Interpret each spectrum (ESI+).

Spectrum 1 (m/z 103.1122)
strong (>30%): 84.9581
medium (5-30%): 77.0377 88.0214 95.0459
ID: Composition C6H15O+; not identified further. Much of the strong signal is not assigned to this ion. RT = 89 s

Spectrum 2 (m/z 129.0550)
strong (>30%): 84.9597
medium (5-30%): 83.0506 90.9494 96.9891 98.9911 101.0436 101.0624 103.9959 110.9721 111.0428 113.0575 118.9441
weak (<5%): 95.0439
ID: C6H9O3+; most likely C6H8O3 as [M+H]+. No structure assigned. Much of the strong signal is not assigned to this ion. RT = 118 s

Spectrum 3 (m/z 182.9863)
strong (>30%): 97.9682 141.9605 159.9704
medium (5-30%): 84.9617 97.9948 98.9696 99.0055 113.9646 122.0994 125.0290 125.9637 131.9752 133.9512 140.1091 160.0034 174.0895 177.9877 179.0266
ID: Reads as inorganic or metal-containing ion. RT = 142 s

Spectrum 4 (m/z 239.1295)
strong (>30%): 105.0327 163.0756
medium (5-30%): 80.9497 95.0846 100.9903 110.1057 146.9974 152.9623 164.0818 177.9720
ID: Formula candidates: C13H19O4+, score 0.30. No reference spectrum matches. RT = 151 s

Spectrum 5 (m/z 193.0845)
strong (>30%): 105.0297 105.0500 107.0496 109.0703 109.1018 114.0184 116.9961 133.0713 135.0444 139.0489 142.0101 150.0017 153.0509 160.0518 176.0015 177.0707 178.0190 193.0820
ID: Low-mass fragments fit 109.1018 C8H13+, 107.0496 C7H7O+. No formula scored well. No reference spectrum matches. RT = 197 s

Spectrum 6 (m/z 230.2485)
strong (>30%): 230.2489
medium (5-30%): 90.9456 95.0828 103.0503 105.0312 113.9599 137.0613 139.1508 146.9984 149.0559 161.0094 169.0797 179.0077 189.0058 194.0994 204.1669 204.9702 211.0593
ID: Best ion formula, uncertain: C14H32NO+. RT = 233 s

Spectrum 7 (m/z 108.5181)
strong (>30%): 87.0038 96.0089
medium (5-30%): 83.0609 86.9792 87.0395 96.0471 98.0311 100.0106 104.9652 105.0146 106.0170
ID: No formula scored well. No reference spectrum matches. RT = 282 s

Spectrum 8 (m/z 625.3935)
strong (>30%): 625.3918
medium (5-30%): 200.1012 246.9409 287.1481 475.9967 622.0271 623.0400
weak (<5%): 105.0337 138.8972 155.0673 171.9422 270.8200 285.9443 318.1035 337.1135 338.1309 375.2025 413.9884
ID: Best ion formula, uncertain: C34H57O10+. This spectrum alone may not be enough to confirm it. RT = 322 s

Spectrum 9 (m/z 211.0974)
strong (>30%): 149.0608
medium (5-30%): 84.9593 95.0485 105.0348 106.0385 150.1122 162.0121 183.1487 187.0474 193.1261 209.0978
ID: Best ion formula, uncertain: C11H15O4+. This spectrum alone may not be enough to confirm it. RT = 371 s

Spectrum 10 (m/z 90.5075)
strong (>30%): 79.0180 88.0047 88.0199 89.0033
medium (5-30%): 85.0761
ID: No formula scored well. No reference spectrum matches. RT = 413 s

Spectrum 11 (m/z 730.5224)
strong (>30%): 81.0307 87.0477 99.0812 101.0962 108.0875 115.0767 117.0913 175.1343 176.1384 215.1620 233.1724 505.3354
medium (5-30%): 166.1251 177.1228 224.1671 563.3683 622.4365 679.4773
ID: Low-mass fragments fit 117.0913 C6H13O2+, 99.0812 C6H11O+. No formula scored well. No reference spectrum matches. RT = 502 s

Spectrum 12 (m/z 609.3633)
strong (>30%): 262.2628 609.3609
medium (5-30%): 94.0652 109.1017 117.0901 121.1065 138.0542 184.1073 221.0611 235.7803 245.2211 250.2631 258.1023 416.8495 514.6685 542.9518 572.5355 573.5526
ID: Low-mass fragments fit 109.1017 C8H13+, 94.0652 C6H8N+. No formula scored well. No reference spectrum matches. RT = 502 s

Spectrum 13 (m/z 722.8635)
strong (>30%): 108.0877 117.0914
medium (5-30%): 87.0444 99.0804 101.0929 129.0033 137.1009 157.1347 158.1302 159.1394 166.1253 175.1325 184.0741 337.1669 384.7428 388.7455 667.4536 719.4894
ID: Low-mass fragments fit 117.0914 C6H13O2+, 87.0444 C4H7O2+. No formula scored well. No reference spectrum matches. RT = 503 s

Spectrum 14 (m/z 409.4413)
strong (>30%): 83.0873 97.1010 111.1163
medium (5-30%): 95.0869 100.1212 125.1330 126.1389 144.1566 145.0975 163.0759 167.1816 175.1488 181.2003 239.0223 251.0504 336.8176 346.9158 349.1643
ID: Best ion formula, uncertain: C28H57O+. Much of the strong signal is not assigned to this ion. RT = 533 s

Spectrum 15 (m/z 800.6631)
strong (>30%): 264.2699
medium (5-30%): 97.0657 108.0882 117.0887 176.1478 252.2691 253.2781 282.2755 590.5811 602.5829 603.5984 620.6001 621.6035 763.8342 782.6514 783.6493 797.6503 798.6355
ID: Probably HexCer 40:1;O3, C46H89NO9, as [M+H]+. RT = 542 s.
Peaks: m/z 97.0657 C6H9O+; m/z 252.2691 C17H34N+; m/z 264.2699 C18H34N+; m/z 620.6001 C40H78NO3+; m/z 782.6514 C46H88NO8+ (H2O lost)

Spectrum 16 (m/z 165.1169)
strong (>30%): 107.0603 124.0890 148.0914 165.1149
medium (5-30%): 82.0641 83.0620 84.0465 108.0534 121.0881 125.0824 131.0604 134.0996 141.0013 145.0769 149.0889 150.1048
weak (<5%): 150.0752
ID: No formula scored well. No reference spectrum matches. RT = 601 s

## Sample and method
Instrument: maXis
Run type: blank
Data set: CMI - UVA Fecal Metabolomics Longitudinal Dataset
